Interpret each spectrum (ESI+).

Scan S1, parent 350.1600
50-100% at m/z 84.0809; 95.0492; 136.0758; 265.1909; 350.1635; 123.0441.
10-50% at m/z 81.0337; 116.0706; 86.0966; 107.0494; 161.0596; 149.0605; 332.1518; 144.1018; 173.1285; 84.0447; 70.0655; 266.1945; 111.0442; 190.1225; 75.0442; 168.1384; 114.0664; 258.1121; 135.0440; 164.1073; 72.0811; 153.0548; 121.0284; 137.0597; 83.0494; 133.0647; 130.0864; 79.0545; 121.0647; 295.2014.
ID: By mass alone: 116.0706 C5H10NO2+, 86.0966 C5H12N+, 84.0809 C5H10N+, 84.0447 C4H6NO+, 83.0494 C5H7O+, 79.0545 C6H7+, 75.0442 C3H7O2+, 72.0811 C4H10N+, 70.0655 C4H8N+. Possible markers: 86.0966 (leucine or isoleucine immonium), 84.0809 (lysine or pipecolate immonium), 84.0447 (glutamate or glutamine fragment). Retention time: 65 s.

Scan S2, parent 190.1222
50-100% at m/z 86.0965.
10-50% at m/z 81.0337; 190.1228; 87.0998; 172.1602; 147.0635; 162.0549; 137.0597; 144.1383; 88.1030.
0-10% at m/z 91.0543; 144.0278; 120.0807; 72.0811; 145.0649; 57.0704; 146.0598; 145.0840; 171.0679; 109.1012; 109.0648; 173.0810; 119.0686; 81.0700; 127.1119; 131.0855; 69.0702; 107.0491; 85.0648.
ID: Tentative composition C12H16NO+. Retention time: 66 s.
Assigned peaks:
190.1228: precursor
146.0598: C9H8NO+ (C3H8 lost)
145.0649: C10H9O+ (C2H7N lost)
120.0807: C8H10N+ (C4H6O lost)
91.0543: C7H7+ (C5H9NO lost)
86.0965: C5H12N+
81.0337: C5H5O+
72.0811: C4H10N+
57.0704: C4H9+

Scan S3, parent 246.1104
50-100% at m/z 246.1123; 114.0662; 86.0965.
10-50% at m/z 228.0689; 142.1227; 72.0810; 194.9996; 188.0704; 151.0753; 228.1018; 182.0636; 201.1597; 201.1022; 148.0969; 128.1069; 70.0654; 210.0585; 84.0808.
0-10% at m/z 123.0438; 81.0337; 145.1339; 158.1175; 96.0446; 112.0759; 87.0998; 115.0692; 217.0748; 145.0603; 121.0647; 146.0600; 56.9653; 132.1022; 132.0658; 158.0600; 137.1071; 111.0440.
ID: By mass alone: 148.0969 C6H14NO3+, 137.1071 C8H13N2+, 132.1022 C6H14NO2+, 132.0658 C5H10NO3+, 86.0965 C5H12N+, 84.0808 C5H10N+, 72.0810 C4H10N+, 70.0654 C4H8N+. Possible markers: 86.0965 (leucine or isoleucine immonium). Retention time: 67 s.

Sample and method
Organism or sample type: Homo sapiens
MS platform: Q Exactive
Preparation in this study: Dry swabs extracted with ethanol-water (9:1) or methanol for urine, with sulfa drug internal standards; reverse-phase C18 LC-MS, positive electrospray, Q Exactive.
Run details: method: C18 positive ESI, Q Exactive; clinical group: healthy; extract: ethanol-water (9:1); material: feces
Dataset: Amerindians UrbanizationGradient
Repository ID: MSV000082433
